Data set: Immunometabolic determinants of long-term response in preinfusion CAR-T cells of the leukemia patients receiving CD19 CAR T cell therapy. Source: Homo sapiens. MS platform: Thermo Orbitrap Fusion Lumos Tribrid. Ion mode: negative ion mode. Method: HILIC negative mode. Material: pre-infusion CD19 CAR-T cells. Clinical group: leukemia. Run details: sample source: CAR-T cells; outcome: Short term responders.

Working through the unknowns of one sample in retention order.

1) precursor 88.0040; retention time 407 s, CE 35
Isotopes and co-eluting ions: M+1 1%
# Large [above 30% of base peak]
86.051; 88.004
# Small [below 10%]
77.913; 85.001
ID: Ion formula C2H2NO3-; adduct and structure open. This scan alone may not settle the call.

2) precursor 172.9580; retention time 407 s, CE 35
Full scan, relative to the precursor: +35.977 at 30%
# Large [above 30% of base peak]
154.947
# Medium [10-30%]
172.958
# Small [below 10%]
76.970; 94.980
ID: Likely inorganic or metal-containing ion. (p = 0.80)

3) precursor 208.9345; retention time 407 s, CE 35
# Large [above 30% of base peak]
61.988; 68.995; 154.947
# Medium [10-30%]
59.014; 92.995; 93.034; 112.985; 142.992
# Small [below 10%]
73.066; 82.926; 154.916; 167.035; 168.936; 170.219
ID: Unknown.

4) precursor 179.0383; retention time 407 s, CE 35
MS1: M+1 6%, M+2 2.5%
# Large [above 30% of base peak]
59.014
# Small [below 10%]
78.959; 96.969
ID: Ion formula probably C6H11O4S-. (p = 0.54).
Peak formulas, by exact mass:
- 59.014 C2H3O2-

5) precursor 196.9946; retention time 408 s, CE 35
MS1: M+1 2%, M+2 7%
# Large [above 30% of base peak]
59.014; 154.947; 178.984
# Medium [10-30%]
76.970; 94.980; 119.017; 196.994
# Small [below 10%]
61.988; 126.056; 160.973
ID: Mass differences fit H2O to 178.984, C3H6 to 154.947. Tentative formulas, best first: C5H9O4S2-, score 0.86. If right, neutral C5H10O4S2, [M-H]-. If C5H9O4S2-: peaks explained: 178.984 C5H7O3S2-, 154.947 C2H3O4S2-, 119.017 C4H7O2S-, 94.980 CH3O3S-, 76.970 CHO2S-, 59.014 C2H3O2-.

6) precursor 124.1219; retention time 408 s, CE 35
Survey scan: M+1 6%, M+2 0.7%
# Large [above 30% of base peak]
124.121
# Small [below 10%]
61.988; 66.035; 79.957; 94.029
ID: Likely inorganic or metal-containing ion. This scan alone may not settle the call. (p = 0.78)

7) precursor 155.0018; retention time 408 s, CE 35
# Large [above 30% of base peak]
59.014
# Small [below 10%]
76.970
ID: Ion formula probably C3H7O5S-. This scan alone may not settle the call. (p = 0.87) The spectrum may be mixed.
Peak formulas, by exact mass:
- 59.014 C2H3O2- (loss of CH4O3S)

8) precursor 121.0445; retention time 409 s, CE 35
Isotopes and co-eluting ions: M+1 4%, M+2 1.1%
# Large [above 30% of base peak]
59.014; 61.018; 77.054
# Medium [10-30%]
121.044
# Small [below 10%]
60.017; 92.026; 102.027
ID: Mass differences fit CO2 to 77.054.
